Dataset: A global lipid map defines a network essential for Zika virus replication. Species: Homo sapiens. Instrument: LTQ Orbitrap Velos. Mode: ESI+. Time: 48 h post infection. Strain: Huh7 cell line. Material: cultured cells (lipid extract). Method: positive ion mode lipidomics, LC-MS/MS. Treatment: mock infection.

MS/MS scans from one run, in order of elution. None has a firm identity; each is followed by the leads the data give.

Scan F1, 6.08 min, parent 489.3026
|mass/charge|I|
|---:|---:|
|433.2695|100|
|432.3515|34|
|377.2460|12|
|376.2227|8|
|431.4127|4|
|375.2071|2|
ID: Ion formula probably C29H44O4P+. What was isolated is the M+2 isotope of that ion.

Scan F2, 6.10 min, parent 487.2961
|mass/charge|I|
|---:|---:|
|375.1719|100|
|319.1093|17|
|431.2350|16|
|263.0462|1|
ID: Tentatively CC(C)(C)c1cc2c(c(C(C)(C)C)c1)OP(=O)(O)Oc1c(cc(C(C)(C)C)cc1C(C)(C)C)C2 (C29H43O4P, [M+H]+). Likely class: Organic phosphoric acids and derivatives. Estimated probability 0.53.
Fragment ions: 319.1093: C17H20O4P+; 375.1719: C21H28O4P+; 431.2350: C25H36O4P+ (C4H8 lost)
Candidates for C29H43O4P [M+H]+, with the chance of each: CC(C)(C)c1cc2c(c(C(C)(C)C)c1)OP(=O)(O)Oc1c(cc(C(C)(C)C)cc1C(C)(C)C)C2, p=0.53; CC(C)(C)c1ccc2c(C(C)(C)C)c1Cc1c(C(C)(C)C)ccc(c1C(C)(C)C)OP(=O)(O)O2, p=0.04; COP1(=O)Oc2c(cc(C(C)(C)C)cc2C(C)(C)C)-c2cc(C(C)(C)C)cc(C(C)(C)C)c2O1, p=0.04; CC(C)(C)c1cc2c(c(C(C)(C)C)c1)Cc1c(cc(C(C)(C)C)cc1C(C)(C)C)OP(=O)(O)O2, p=0.04; other, p=0.35

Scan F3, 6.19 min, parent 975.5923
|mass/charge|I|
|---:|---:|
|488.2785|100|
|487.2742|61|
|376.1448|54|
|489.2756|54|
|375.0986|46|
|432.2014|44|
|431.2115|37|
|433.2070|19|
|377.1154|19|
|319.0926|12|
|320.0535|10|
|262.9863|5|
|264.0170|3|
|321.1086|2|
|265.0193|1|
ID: Ion formula probably C58H87O8P2+. What was isolated is the M+2 isotope of that ion. Estimated probability 0.68.

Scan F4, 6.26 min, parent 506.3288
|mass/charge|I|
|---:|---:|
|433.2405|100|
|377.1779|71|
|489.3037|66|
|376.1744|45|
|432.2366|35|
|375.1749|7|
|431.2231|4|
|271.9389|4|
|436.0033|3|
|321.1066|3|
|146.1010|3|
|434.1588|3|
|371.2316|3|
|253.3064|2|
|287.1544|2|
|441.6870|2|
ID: Precursor loses NH3 to 489.3037. Tentative formulas, best first: C32H45ClN3+ (score 0.14, explains 52%). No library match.

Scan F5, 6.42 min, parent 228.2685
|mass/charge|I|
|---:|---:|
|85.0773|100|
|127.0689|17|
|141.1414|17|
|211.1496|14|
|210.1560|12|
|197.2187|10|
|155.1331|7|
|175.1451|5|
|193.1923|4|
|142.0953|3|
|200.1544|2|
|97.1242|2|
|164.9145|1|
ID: Ion formula probably C15H34N+. A better scan would help confirm this. Some main peaks are unassigned, so the spectrum may be mixed.

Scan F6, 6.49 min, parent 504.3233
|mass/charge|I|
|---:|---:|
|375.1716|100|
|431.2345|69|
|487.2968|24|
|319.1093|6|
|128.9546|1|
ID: Ion formula probably C29H47NO4P+. Estimated probability 0.59.
Fragment ions: 319.1093: C17H20O4P+; 375.1716: C21H28O4P+; 431.2345: C25H36O4P+ (C4H11N lost); 487.2968: C29H44O4P+ (NH3 lost)
Candidates for C29H43O4P [M+NH4]+, with the chance of each: CC(C)(C)c1cc2c(c(C(C)(C)C)c1)OP(=O)(O)Oc1c(cc(C(C)(C)C)cc1C(C)(C)C)C2, p=0.47; other, p=0.53

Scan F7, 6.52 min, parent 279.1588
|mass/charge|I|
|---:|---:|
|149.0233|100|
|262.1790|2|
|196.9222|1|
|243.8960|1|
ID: Ion C16H23O4+, likely [M+H]+ of C16H22O4; structure open. Likely class: Benzene and substituted derivatives. Estimated probability 0.77.
Fragment ions: 149.0233: C8H5O3+
Candidates for C16H22O4 [M+H]+, with the chance of each: Dibutyl phthalate, CCCCOC(=O)c1ccccc1C(=O)OCCCC, p=0.27; Diisobutyl phthalate, CC(C)COC(=O)c1ccccc1C(=O)OCC(C)C, p=0.07; Octyl hydrogen phthalate, CCCCCCCCOC(=O)c1ccccc1C(=O)O, p=0.06; other, p=0.60

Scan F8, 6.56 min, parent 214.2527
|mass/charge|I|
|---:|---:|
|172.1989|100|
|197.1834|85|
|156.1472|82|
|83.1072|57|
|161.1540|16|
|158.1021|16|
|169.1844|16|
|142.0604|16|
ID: Ion formula probably C14H32N+. Some main peaks are unassigned, so the spectrum may be mixed.

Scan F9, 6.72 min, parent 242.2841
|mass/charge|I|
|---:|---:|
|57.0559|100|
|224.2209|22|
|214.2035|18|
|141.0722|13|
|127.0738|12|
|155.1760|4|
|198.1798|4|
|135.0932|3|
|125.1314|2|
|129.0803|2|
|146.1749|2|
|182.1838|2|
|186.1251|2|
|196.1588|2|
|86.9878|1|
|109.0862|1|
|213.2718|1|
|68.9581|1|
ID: Ion formula probably C16H36N+.

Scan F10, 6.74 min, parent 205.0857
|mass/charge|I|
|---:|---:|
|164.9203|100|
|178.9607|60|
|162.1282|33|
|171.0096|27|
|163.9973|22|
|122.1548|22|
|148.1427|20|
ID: Reads as inorganic or metal-containing ion. A better scan would help confirm this. Estimated probability 0.78.

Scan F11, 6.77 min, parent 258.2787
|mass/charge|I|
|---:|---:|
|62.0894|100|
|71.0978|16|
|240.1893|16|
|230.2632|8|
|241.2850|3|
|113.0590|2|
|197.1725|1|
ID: Ion formula probably C16H36NO+. Some main peaks are unassigned, so the spectrum may be mixed.

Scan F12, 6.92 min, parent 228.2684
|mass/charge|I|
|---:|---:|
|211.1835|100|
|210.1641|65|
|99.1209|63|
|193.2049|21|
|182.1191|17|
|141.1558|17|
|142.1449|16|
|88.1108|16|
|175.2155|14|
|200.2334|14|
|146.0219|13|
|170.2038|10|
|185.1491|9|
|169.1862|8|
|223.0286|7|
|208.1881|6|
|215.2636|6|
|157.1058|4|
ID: Ion formula probably C15H34N+. A better scan would help confirm this. Some main peaks are unassigned, so the spectrum may be mixed.

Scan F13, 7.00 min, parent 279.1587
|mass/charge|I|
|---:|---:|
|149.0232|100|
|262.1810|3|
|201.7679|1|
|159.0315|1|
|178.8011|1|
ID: Ion C16H23O4+, likely [M+H]+ of C16H22O4; structure open. Likely class: Benzene and substituted derivatives. Estimated probability 0.77.
Fragment ions: 149.0232: C8H5O3+
Candidates for C16H22O4 [M+H]+, with the chance of each: Dibutyl phthalate, CCCCOC(=O)c1ccccc1C(=O)OCCCC, p=0.27; Diisobutyl phthalate, CC(C)COC(=O)c1ccccc1C(=O)OCC(C)C, p=0.07; Octyl hydrogen phthalate, CCCCCCCCOC(=O)c1ccccc1C(=O)O, p=0.06; other, p=0.60

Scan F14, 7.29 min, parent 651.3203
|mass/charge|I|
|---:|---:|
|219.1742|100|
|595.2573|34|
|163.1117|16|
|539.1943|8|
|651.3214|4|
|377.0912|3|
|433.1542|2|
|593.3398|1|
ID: Precursor loses C4H8 to 595.2573. Tentative formulas, best first: C30H51O15+ (score 0.86, explains 96%). The first would be C30H50O15 as [M+H]+. Under C30H51O15+: main product ions: 595.2573 C26H43O15+, 539.1943 C22H35O15+, 219.1742 C15H23O+, 163.1117 C11H15O+. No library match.

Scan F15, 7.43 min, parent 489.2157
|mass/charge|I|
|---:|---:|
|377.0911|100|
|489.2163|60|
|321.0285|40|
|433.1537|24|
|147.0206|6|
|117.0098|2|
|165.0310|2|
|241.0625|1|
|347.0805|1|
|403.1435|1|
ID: Precursor loses C4H8 to 433.1537. Tentative formulas, best first: C23H39O7P2+ (score 0.39, explains 100%); C28H35NaO4P+ (score 0.10, explains 100%). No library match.

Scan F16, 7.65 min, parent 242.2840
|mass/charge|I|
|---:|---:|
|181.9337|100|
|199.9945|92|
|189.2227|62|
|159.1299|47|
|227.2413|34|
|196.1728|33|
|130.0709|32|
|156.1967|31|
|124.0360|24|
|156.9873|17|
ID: Ion formula probably C16H36N+. Some main peaks are unassigned, so the spectrum may be mixed.

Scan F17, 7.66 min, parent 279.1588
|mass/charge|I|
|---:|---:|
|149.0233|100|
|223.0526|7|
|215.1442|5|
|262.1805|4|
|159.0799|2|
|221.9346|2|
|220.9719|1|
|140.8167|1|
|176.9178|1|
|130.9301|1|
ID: Ion C16H23O4+, likely [M+H]+ of C16H22O4; structure open. Likely class: Benzene and substituted derivatives. Estimated probability 0.96.
Fragment ions: 149.0233: C8H5O3+
Candidates for C16H22O4 [M+H]+, with the chance of each: Dibutyl phthalate, CCCCOC(=O)c1ccccc1C(=O)OCCCC, p=0.30; Diisobutyl phthalate, CC(C)COC(=O)c1ccccc1C(=O)OCC(C)C, p=0.11; MEHP, CCCCC(CC)COC(=O)c1ccccc1C(=O)O, p=0.07; Octyl hydrogen phthalate, CCCCCCCCOC(=O)c1ccccc1C(=O)O, p=0.05; other, p=0.47

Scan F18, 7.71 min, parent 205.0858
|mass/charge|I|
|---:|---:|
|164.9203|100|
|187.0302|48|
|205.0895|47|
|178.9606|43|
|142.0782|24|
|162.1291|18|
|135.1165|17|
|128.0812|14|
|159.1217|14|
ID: Reads as inorganic or metal-containing ion. A better scan would help confirm this. Estimated probability 0.78.

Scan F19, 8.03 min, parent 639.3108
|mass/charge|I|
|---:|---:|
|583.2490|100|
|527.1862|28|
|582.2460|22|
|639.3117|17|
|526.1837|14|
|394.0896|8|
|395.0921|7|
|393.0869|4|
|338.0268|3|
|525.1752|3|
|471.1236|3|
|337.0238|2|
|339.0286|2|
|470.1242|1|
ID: Precursor loses C4H8 to 583.2490. Tentative formulas, best first: C31H47N2O12+ (score 0.17, explains 67%). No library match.
